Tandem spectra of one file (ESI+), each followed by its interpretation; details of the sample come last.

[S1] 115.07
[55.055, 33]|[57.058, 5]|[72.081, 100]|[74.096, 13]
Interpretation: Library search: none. No confident formula. Eluted at 173 s.

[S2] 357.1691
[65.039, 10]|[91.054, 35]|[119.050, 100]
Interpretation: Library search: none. No confident formula. By mass alone: 91.054 C7H7+, 65.039 C5H5+. Possible markers: 91.054 (benzyl or tropylium). Eluted at 214 s.

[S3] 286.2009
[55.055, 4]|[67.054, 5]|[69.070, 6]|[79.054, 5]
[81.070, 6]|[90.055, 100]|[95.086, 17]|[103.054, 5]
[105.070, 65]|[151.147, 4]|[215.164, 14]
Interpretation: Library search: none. No confident formula. By mass alone: 95.086 C7H11+, 90.055 C3H8NO2+, 81.070 C6H9+, 79.054 C6H7+, 69.070 C5H9+, 67.054 C5H7+. Eluted at 218 s.

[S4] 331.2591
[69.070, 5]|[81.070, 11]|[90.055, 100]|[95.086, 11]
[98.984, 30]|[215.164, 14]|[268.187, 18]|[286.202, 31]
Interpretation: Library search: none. No confident formula. By mass alone: 95.086 C7H11+, 90.055 C3H8NO2+, 81.070 C6H9+. Eluted at 219 s.

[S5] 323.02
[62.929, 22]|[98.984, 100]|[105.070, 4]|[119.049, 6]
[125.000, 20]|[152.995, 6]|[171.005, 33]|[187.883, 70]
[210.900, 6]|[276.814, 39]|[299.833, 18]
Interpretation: Reads as inorganic or metal-containing ion. Eluted at 224 s.

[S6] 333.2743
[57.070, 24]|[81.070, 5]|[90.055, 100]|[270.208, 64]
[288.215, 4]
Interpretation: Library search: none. No confident formula. By mass alone: 90.055 C3H8NO2+, 57.070 C4H9+. Eluted at 231 s.

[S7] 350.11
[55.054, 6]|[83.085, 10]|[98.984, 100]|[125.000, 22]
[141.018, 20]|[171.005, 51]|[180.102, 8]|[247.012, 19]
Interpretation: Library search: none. No confident formula. By mass alone: 83.085 C6H11+, 55.054 C4H7+. Eluted at 251 s.

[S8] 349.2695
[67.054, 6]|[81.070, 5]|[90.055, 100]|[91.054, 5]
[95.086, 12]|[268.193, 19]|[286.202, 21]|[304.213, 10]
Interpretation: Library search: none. No confident formula. By mass alone: 95.086 C7H11+, 90.055 C3H8NO2+, 67.054 C5H7+. Eluted at 261 s.

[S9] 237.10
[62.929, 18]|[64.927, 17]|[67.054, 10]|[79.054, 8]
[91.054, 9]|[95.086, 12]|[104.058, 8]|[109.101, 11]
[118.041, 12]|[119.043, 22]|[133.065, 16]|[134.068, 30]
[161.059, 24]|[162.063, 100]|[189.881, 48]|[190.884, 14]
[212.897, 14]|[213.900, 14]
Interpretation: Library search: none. No confident formula. By mass alone: 95.086 C7H11+, 91.054 C7H7+, 79.054 C6H7+, 67.054 C5H7+. Eluted at 262 s.

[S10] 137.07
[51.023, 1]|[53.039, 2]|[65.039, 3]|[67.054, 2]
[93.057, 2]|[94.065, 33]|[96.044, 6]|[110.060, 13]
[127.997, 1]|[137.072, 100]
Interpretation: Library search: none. No confident formula. By mass alone: 110.060 C6H8NO+, 96.044 C5H6NO+, 94.065 C6H8N+, 67.054 C5H7+, 65.039 C5H5+, 53.039 C4H5+. Eluted at 264 s.

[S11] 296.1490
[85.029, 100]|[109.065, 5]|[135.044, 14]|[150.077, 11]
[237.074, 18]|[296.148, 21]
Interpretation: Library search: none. No confident formula. By mass alone: 150.077 C6H8N5+, 85.029 C4H5O2+. Eluted at 280 s.

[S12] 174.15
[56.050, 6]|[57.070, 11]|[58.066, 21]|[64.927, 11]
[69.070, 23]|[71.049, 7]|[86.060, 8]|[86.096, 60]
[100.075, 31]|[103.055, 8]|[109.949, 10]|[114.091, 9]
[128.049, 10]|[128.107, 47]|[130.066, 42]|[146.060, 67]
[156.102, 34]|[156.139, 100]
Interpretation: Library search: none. No confident formula. By mass alone: 156.139 C9H18NO+, 128.107 C7H14NO+, 114.091 C6H12NO+, 100.075 C5H10NO+, 86.096 C5H12N+, 86.060 C4H8NO+, 71.049 C4H7O+, 69.070 C5H9+, 58.066 C3H8N+, 57.070 C4H9+, 56.050 C3H6N+. Possible markers: 86.096 (leucine or isoleucine immonium). Eluted at 296 s.

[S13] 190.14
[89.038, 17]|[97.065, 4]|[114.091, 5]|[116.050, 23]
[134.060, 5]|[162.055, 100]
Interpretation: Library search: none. No confident formula. Eluted at 301 s.

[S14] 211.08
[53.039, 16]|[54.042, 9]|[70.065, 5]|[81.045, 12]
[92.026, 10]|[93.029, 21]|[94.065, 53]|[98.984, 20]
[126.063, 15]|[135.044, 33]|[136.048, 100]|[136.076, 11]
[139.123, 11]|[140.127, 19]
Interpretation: Ion formula probably C10H12NO4+. What was isolated is the M+1 isotope of that ion. Eluted at 305 s.

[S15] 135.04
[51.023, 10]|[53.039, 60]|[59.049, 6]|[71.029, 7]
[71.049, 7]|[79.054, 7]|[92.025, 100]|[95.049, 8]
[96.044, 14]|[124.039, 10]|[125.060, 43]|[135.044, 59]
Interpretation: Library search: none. No confident formula. By mass alone: 95.049 C6H7O+, 79.054 C6H7+, 71.049 C4H7O+, 59.049 C3H7O+, 51.023 C4H3+. Eluted at 322 s.

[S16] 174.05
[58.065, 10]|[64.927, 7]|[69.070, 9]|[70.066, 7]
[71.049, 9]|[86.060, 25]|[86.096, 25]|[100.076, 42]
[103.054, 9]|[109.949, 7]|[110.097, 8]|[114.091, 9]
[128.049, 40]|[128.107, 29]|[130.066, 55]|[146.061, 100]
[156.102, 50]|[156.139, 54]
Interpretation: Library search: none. No confident formula. Eluted at 331 s.

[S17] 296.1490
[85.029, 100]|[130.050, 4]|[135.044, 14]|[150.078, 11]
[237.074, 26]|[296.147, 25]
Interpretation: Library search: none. No confident formula. By mass alone: 150.078 C6H8N5+, 85.029 C4H5O2+. Eluted at 332 s.

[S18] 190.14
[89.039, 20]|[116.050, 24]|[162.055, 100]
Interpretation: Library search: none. No confident formula. Eluted at 337 s.

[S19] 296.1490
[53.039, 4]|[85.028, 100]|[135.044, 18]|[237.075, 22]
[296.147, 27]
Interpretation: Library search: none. No confident formula. By mass alone: 85.028 C4H5O2+. Eluted at 367 s.

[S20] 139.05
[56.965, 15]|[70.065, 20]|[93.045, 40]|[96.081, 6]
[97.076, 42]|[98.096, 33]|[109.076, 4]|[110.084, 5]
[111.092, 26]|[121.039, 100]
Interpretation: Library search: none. No confident formula. By mass alone: 93.045 C5H5N2+. Eluted at 367 s.

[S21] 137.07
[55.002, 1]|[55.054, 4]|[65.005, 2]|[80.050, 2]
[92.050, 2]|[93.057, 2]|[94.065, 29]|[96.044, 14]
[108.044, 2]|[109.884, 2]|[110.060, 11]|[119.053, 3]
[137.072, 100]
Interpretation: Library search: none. No confident formula. By mass alone: 110.060 C6H8NO+, 108.044 C6H6NO+, 96.044 C5H6NO+, 94.065 C6H8N+, 92.050 C6H6N+, 80.050 C5H6N+, 55.054 C4H7+. Eluted at 375 s.

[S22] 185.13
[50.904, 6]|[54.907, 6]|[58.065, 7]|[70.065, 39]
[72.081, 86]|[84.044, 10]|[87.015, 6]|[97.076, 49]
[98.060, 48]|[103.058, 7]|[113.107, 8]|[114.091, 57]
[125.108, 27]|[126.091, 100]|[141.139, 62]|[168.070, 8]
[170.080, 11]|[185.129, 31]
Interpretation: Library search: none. No confident formula. By mass alone: 141.139 C8H17N2+, 126.091 C7H12NO+, 125.108 C7H13N2+, 114.091 C6H12NO+, 113.107 C6H13N2+, 98.060 C5H8NO+, 97.076 C5H9N2+, 84.044 C4H6NO+, 72.081 C4H10N+, 70.065 C4H8N+, 58.065 C3H8N+. Possible markers: 70.065 (proline immonium). Eluted at 407 s.

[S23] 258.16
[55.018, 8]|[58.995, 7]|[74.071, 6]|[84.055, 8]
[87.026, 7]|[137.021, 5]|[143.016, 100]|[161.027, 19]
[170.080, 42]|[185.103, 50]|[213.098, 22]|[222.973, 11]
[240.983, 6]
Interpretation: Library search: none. No confident formula. By mass alone: 84.055 C3H6N3+, 74.071 C2H8N3+, 55.018 C3H3O+. Eluted at 422 s.

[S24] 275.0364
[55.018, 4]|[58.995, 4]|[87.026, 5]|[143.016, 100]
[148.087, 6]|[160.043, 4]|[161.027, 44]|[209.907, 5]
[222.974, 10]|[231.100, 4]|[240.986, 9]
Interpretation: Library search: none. No confident formula. Eluted at 423 s.

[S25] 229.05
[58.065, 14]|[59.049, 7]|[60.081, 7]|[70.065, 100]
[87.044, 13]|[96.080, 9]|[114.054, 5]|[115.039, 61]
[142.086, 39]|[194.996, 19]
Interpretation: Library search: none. No confident formula. By mass alone: 87.044 C4H7O2+, 70.065 C4H8N+, 60.081 C3H10N+, 59.049 C3H7O+, 58.065 C3H8N+. Possible markers: 70.065 (proline immonium). Eluted at 423 s.

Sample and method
Source: Homo sapiens
Acquired on: Q Exactive
Clinical group: resistant hypertension patients
Smoking: NonSmoker
Extract: chloroform/methanol/water (1:3:1)
Method: pHILIC, Q Exactive, positive mode MS/MS
Material: urine
Study: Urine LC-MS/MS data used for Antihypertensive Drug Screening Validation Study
